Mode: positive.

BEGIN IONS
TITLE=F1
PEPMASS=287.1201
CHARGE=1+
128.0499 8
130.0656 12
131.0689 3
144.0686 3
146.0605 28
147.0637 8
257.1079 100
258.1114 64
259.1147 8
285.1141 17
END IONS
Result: Low-mass fragments fit 130.0656 C9H8N+, 128.0499 C9H6N+. Eluted at 9.7 min.

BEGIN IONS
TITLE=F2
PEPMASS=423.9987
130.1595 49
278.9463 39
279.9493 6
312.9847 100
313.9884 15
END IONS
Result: Reads as inorganic or metal-containing ion. (p = 0.80). Eluted at 9.6 min.

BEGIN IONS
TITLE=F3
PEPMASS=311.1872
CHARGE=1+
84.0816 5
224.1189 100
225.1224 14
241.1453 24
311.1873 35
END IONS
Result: Formula candidates: C18H23N4O+ (score 0.56, explains 66%). Top candidate: [M+H]+ of C18H22N4O. Assuming C18H23N4O+: peaks explained: 241.1453 C14H17N4+, 224.1189 C14H14N3+, 84.0816 C5H10N+. Eluted at 7.8 min.

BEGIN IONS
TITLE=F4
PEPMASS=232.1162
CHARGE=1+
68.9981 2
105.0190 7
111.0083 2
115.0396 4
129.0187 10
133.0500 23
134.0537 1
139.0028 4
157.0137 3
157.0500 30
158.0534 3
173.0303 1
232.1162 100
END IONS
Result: Unknown. Eluted at 1.3 min.

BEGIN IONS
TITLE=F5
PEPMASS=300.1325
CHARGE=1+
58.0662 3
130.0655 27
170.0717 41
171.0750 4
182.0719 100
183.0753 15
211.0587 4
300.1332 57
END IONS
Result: Low-mass fragments fit 130.0655 C9H8N+. Eluted at 8.7 min.

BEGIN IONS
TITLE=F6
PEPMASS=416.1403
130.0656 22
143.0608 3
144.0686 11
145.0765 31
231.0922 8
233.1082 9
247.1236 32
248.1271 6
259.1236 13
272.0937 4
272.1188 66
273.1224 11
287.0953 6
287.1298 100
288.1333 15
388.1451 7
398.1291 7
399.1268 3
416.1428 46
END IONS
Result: Formula candidates: C17H16F2N9O2+ (score 0.88, explains 98%). Top candidate: [M+H]+ of C17H15F2N9O2. Assuming C17H16F2N9O2+: fragments: 398.1291 C17H14F2N9O+, 388.1451 C16H16F2N9O+, 287.0953 C14H12FN4O2+, 145.0765 C9H9N2+, 130.0656 C9H8N+. Eluted at 9.4 min.

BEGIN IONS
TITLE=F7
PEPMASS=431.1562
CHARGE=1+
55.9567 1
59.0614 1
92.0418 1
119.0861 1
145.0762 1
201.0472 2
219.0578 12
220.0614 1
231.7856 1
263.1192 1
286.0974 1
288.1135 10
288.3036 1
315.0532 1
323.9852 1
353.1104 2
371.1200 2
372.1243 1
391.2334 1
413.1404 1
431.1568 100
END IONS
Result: Losses from the precursor: C6H6 to 353.1104. Low-mass fragments fit 145.0762 C9H9N2+, 119.0861 C9H11+. Eluted at 10.8 min.

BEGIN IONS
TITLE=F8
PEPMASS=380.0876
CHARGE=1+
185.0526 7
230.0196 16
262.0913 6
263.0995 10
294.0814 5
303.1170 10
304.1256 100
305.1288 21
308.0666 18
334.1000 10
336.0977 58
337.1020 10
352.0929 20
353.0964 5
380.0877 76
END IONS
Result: Formula candidates: C20H15FN3O2S+ (score 0.08, explains 73%). Losses from the precursor: CO to 352.0929, CO2 to 336.0977. Eluted at 8.3 min.

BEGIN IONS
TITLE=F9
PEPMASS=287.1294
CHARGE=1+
143.0608 4 C9H7N2+
144.0686 56 C9H8N2+•
145.0716 5
257.1076 3
258.1114 5
270.1031 8 C18H12N3+
271.1105 3
287.1298 100 precursor
END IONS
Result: Ion formula probably C18H15N4+. (p = 0.64). Eluted at 9.2 min.

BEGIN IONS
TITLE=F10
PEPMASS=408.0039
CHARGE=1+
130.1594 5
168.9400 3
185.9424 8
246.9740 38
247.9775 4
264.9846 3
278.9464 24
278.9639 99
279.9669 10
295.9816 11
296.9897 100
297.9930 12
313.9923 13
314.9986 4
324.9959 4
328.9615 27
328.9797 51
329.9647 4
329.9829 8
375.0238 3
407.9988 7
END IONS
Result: Reads as inorganic or metal-containing ion. (p = 0.80). Eluted at 8.8 min.

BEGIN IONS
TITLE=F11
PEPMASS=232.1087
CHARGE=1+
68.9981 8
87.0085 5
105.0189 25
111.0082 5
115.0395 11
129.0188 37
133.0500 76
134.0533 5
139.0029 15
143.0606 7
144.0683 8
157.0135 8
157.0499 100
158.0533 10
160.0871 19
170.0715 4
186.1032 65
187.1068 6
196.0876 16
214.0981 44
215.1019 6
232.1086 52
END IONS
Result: Likely formula C12H13N3O2 ([M+H]+, ion C12H14N3O2+). Some main peaks are unassigned, so the spectrum may be mixed. Eluted at 6.7 min.

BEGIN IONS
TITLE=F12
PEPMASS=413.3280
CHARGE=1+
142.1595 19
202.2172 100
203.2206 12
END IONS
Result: Formula candidates: C25H41N4O+ (score 0.12, explains 61%). Low-mass fragments fit 142.1595 C9H20N+. Eluted at 8.1 min.

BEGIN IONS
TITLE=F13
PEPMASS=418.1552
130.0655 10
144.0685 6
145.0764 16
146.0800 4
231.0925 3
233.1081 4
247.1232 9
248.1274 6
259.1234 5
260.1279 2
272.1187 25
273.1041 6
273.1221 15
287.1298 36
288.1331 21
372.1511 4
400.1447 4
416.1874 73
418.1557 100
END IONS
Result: Low-mass fragments fit 145.0764 C9H9N2+, 130.0655 C9H8N+. Eluted at 10.0 min.

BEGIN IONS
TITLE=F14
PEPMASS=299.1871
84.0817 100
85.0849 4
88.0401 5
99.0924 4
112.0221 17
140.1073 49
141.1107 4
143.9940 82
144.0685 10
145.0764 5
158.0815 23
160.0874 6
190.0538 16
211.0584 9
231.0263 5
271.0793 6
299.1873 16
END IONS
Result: Low-mass fragments fit 160.0874 C9H10N3+, 145.0764 C9H9N2+, 140.1073 C8H14NO+, 88.0401 C3H6NO2+. Eluted at 7.4 min.

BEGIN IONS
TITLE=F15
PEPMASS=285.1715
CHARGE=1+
84.0817 100 C5H10N+
85.0850 4
99.0924 3
126.0919 74 C7H12NO+
127.0951 6
128.0986 3
143.9939 10
144.0690 13 C9H8N2+•
145.0765 7 C9H9N2+
160.0873 8 C9H10N3+
176.0380 3
191.9545 31
193.9529 20
285.1715 9 precursor
END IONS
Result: Likely formula C16H20N4O ([M+H]+, ion C16H21N4O+). (p = 0.78). Eluted at 7.1 min.

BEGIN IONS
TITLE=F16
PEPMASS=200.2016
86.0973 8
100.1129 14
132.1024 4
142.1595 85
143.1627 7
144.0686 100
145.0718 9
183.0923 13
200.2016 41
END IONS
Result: Ion formula probably C12H26NO+. The call may need more than this one scan. Eluted at 7.3 min.

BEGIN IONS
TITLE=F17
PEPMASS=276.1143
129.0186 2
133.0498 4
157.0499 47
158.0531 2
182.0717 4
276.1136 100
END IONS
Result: No confident match or formula. Eluted at 7.9 min.

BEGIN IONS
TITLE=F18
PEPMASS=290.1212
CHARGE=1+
112.0220 5 C5H6NS+
133.0651 15 C9H9O+
161.0964 17 C11H13O+
272.1108 100 C16H18NOS+
273.1144 19
288.1329 5
288.2902 10
END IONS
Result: Ion formula probably C16H20NO2S+. Another ion of the same compound would help confirm this. (p = 0.53). Eluted at 9.9 min.

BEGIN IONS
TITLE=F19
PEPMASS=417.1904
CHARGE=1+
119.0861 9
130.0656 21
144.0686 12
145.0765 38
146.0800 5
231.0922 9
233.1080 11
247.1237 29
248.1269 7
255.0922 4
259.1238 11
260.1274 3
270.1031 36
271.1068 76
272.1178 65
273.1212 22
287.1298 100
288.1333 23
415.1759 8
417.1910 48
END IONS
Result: Low-mass fragments fit 145.0765 C9H9N2+, 130.0656 C9H8N+, 119.0861 C9H11+. Eluted at 11.2 min.

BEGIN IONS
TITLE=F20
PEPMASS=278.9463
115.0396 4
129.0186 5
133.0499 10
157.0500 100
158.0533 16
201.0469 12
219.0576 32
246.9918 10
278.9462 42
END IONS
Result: Not annotated. Eluted at 10.3 min.

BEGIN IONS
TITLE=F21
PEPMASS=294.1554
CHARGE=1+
157.0501 100 C7H9O4+
158.0534 12
185.0462 3
203.0926 9 C9H15O5+
END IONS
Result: [M+NH4]+ of C12H20O7, probably Triethyl citrate, CCOC(=O)CC(O)(CC(=O)OCC)C(=O)OCC. Likely class: Carboxylic acids and derivatives. (p = 0.87). Eluted at 2.8 min.
Structure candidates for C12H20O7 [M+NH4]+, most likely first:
- Triethyl citrate, CCOC(=O)CC(O)(CC(=O)OCC)C(=O)OCC, p=0.87
- not listed, p=0.13

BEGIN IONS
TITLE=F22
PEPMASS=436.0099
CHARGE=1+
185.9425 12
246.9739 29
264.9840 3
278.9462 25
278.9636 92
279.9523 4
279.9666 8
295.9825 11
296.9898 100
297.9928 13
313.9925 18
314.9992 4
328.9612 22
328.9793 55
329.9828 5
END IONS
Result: Reads as inorganic or metal-containing ion. (p = 0.80). Eluted at 10.1 min.

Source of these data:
Organism: Homo sapiens
MS platform: Q Exactive
This injection: material: cultured cells
Study: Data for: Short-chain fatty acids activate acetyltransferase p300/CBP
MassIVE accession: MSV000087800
